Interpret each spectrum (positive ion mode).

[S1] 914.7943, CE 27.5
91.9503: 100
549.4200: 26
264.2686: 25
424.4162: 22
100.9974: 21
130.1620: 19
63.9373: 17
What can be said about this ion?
Best ion formula, uncertain: C58H106NO6+. The selected precursor is its M+2 isotope peak. Elutes at 1230 s.

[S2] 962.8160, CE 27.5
95.0858: 100 <C7H11+>
81.0703: 72 <C6H9+>
121.1016: 46 <C9H13+>
67.0546: 46 <C5H7+>
109.1015: 40 <C8H13+>
135.1172: 39 <C10H15+>
91.9541: 35
69.0702: 35 <C5H9+>
107.0861: 33 <C8H11+>
615.5398: 33
83.0857: 33 <C6H11+>
123.1174: 32 <C9H15+>
97.1013: 31 <C7H13+>
91.0547: 30 <C7H7+>
339.2904: 28 <C21H39O3+>
93.0704: 28 <C7H9+>
877.7180: 26 <C56H95NO6+•>
80.9479: 25
133.1013: 25 <C10H13+>
105.0701: 25 <C8H9+>
203.1796: 24 <C15H23+>
79.0549: 21 <C6H7+>
Annotation?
Best ion formula, uncertain: C62H108NO6+. This scan alone may not settle the call. Elutes at 1235 s.

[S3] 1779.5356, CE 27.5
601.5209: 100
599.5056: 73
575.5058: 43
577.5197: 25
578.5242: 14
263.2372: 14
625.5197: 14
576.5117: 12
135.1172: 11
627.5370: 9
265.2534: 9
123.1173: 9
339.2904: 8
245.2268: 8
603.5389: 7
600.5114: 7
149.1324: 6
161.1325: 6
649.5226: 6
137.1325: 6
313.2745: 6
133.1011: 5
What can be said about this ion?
Composition C114H204NO12+; not identified further. Another ion of the same compound would help confirm this. Much of the strong signal is not assigned to this ion. Elutes at 1229 s.

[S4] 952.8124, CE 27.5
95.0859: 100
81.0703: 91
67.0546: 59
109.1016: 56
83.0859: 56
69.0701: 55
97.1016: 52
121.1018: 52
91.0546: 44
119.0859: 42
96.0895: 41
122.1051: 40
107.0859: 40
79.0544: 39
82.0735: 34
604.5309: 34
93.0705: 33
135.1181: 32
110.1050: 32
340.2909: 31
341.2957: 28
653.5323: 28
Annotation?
By mass alone: 135.1181 C10H15+, 121.1018 C9H13+, 119.0859 C9H11+, 109.1016 C8H13+, 107.0859 C8H11+, 97.1016 C7H13+, 95.0859 C7H11+, 93.0705 C7H9+, 91.0546 C7H7+, 83.0859 C6H11+, 81.0703 C6H9+, 79.0544 C6H7+, 69.0701 C5H9+, 67.0546 C5H7+. Possible markers: 91.0546 (benzyl or tropylium). Elutes at 1227 s.

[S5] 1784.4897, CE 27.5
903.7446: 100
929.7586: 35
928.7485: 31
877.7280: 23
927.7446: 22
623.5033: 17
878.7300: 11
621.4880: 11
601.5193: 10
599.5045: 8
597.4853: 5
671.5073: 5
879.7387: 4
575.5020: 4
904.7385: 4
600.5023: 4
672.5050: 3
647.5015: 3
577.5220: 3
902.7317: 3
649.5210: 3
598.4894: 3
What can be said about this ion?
Composition C114H200NaO12+; not identified further. Another ion of the same compound would help confirm this. Much of the strong signal is not assigned to this ion. Elutes at 1229 s.

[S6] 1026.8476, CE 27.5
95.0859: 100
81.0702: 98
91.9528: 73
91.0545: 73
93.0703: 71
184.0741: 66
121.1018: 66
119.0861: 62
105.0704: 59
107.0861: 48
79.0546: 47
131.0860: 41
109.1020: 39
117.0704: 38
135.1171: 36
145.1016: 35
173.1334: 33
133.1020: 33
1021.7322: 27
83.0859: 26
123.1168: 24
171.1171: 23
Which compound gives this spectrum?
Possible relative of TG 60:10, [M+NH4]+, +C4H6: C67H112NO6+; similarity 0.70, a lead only. By mass alone: 173.1334 C13H17+, 171.1171 C13H15+, 145.1016 C11H13+, 135.1171 C10H15+, 133.1020 C10H13+, 131.0860 C10H11+, 123.1168 C9H15+, 121.1018 C9H13+, 119.0861 C9H11+, 117.0704 C9H9+, 109.1020 C8H13+, 107.0861 C8H11+, 105.0704 C8H9+, 95.0859 C7H11+, 93.0703 C7H9+, 91.0545 C7H7+, 83.0859 C6H11+, 81.0702 C6H9+, 79.0546 C6H7+. Possible markers: 91.0545 (benzyl or tropylium). Elutes at 1235 s.

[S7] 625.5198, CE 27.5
81.0702: 100 <C6H9+>
95.0859: 90 <C7H11+>
67.0546: 77 <C5H7+>
109.1017: 54 <C8H13+>
93.0702: 53 <C7H9+>
121.1016: 44 <C9H13+>
79.0545: 39 <C6H7+>
625.5223: 38 <C41H69O4+ (precursor)>
69.0702: 38 <C5H9+>
83.0858: 37 <C6H11+>
107.0859: 36 <C8H11+>
91.0545: 28 <C7H7+>
119.0860: 26 <C9H11+>
57.0703: 24 <C4H9+>
71.0858: 24 <C5H11+>
105.0703: 23 <C8H9+>
97.1014: 23 <C7H13+>
123.1171: 22 <C9H15+>
135.1174: 22 <C10H15+>
133.1017: 22 <C10H13+>
55.0548: 18 <C4H7+>
149.1333: 17 <C11H17+>
Best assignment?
Ion C41H69O4+, likely [M+H-H2O]+ of C41H70O5; structure open. Likely class: Glycerolipids. Elutes at 1227 s.

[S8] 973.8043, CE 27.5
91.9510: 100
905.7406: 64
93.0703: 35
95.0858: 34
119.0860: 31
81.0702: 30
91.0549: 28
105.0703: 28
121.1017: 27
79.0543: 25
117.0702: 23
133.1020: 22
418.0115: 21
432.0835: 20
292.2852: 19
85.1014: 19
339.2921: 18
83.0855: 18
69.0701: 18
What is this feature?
Composition C63H106NO6+; not identified further. The selected precursor is its M+1 isotope peak. Elutes at 1235 s.

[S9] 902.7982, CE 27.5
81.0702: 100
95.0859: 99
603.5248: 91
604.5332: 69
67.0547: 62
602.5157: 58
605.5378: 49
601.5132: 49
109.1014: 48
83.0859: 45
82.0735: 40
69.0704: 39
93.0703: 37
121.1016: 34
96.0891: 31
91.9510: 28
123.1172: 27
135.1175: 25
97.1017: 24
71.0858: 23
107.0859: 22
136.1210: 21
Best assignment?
By mass alone: 135.1175 C10H15+, 123.1172 C9H15+, 121.1016 C9H13+, 109.1014 C8H13+, 107.0859 C8H11+, 97.1017 C7H13+, 95.0859 C7H11+, 93.0703 C7H9+, 83.0859 C6H11+, 81.0702 C6H9+, 71.0858 C5H11+, 69.0704 C5H9+, 67.0547 C5H7+. Elutes at 1231 s.

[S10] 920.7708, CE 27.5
91.9521: 100
81.0701: 48 <C6H9+>
67.0546: 38 <C5H7+>
95.0860: 35 <C7H11+>
109.1015: 34 <C8H13+>
133.1018: 30 <C10H13+>
572.7682: 30
482.5772: 27
135.1174: 27 <C10H15+>
105.0701: 24 <C8H9+>
621.9269: 24
435.9854: 24
91.0547: 23 <C7H7+>
852.6946: 22
119.0869: 21 <C9H11+>
117.0706: 19 <C9H9+>
What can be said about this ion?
Best ion formula, uncertain: C59H102NO6+. Likely class: Glycerolipids. The spectrum may be mixed. Elutes at 1230 s.

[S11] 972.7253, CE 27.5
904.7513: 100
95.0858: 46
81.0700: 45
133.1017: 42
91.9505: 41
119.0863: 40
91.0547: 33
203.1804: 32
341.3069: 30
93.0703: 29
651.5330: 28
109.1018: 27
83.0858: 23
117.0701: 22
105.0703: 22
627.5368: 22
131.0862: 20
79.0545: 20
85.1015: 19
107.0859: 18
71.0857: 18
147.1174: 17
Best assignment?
By mass alone: 147.1174 C11H15+, 133.1017 C10H13+, 131.0862 C10H11+, 119.0863 C9H11+, 117.0701 C9H9+, 109.1018 C8H13+, 107.0859 C8H11+, 105.0703 C8H9+, 95.0858 C7H11+, 93.0703 C7H9+, 91.0547 C7H7+, 85.1015 C6H13+, 83.0858 C6H11+, 81.0700 C6H9+, 79.0545 C6H7+, 71.0857 C5H11+. Possible markers: 91.0547 (benzyl or tropylium). The spectrum may be mixed. Elutes at 1233 s.

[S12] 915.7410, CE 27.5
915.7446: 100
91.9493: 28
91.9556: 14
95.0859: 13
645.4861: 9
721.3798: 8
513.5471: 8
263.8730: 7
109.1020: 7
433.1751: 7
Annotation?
Composition C58H100NaO6+; not identified further. Another ion of the same compound would help confirm this. Elutes at 1233 s.

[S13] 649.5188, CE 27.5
81.0702: 100 <C6H9+>
95.0859: 100 <C7H11+>
67.0546: 83 <C5H7+>
93.0703: 73 <C7H9+>
91.0546: 54 <C7H7+>
69.0702: 53 <C5H9+>
109.1017: 48 <C8H13+>
79.0545: 47 <C6H7+>
121.1017: 47 <C9H13+>
83.0859: 45 <C6H11+>
119.0861: 40 <C9H11+>
105.0704: 40 <C8H9+>
107.0859: 37 <C8H11+>
649.5216: 37 <C43H69O4+ (precursor)>
135.1174: 35 <C10H15+>
131.0860: 35 <C10H11+>
117.0704: 35 <C9H9+>
55.0548: 26 <C4H7+>
97.1015: 26 <C7H13+>
133.1019: 25 <C10H13+>
123.1175: 24 <C9H15+>
145.1016: 23 <C11H13+>
Annotation?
Ion C43H69O4+, likely [M+H-H2O]+ of C43H70O5; structure open. Elutes at 1227 s.

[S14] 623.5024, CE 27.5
95.0858: 100 <C7H11+>
81.0703: 87 <C6H9+>
57.0704: 76 <C4H9+>
91.0545: 70 <C7H7+>
71.0858: 66 <C5H11+>
85.1014: 60 <C6H13+>
67.0546: 57 <C5H7+>
93.0703: 51 <C7H9+>
83.0857: 50 <C6H11+>
131.0860: 43 <C10H11+>
79.0548: 43 <C6H7+>
105.0703: 41 <C8H9+>
109.1018: 41 <C8H13+>
119.0860: 38 <C9H11+>
69.0702: 34 <C5H9+>
313.2750: 34 <C19H37O3+>
117.0705: 32 <C9H9+>
107.0860: 27 <C8H11+>
121.1017: 25 <C9H13+>
145.1018: 23 <C11H13+>
97.1017: 21 <C7H13+>
159.1176: 20 <C12H15+>
Identity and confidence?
Best ion formula, uncertain: C41H67O4+. Elutes at 1227 s.

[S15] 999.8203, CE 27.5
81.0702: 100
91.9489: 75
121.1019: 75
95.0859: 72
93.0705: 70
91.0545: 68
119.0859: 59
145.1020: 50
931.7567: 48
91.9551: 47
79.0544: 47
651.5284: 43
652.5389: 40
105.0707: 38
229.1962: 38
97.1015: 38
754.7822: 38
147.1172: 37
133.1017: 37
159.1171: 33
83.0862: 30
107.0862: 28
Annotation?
Composition C65H108NO6+; not identified further. Likely class: Glycerolipids. The selected precursor is its M+1 isotope peak. Elutes at 1232 s.

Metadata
MS platform: Thermo Q Exactive Orbitrap
Run type: pooled QC
This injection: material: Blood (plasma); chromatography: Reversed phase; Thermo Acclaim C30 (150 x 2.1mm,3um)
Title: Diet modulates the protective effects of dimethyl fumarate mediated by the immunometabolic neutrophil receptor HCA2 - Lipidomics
